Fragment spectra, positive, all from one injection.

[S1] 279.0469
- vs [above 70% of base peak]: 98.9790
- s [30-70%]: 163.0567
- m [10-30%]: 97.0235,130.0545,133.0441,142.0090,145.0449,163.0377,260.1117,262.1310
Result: Tentative composition C6H16O10P+. Another ion of the same compound would help confirm this. Some main peaks are unassigned, so the spectrum may be mixed. RT = 0.3 min

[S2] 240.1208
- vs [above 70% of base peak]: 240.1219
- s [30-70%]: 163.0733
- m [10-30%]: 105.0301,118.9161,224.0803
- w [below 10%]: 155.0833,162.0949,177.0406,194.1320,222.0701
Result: Tentative composition C10H19NNaO4+. Another ion of the same compound would help confirm this. RT = 0.4 min

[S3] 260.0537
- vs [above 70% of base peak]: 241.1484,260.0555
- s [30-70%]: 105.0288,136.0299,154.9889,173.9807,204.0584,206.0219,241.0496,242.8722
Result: Losses from the precursor: 3 H2O to 206.0219. No formula scored well. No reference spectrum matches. RT = 0.5 min

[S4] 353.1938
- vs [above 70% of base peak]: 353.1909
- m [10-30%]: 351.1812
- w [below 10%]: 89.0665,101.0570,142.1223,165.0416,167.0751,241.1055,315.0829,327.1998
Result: Ranked ion formulas (unconfirmed): C20H25N4O2+ (57% of fragment height). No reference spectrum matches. RT = 2.5 min

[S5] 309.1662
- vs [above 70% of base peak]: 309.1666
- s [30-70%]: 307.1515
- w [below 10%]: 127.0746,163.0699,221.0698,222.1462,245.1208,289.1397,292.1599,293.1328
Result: Tentative composition C15H26NaO5+. RT = 2.8 min

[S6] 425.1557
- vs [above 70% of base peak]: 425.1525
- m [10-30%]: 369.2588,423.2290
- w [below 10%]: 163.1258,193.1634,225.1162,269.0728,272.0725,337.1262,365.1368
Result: No formula scored well. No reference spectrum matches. RT = 3.8 min

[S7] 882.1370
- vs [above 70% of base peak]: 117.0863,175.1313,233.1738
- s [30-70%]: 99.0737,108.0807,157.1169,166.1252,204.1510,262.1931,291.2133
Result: Small ions: 108.0807 C7H10N+. No formula scored well. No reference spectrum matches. RT = 6.7 min

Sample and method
Source: Homo sapiens
Instrument: maXis
Clinical group: healthy
Material: skin
Project: DrugMetabolism
Tags: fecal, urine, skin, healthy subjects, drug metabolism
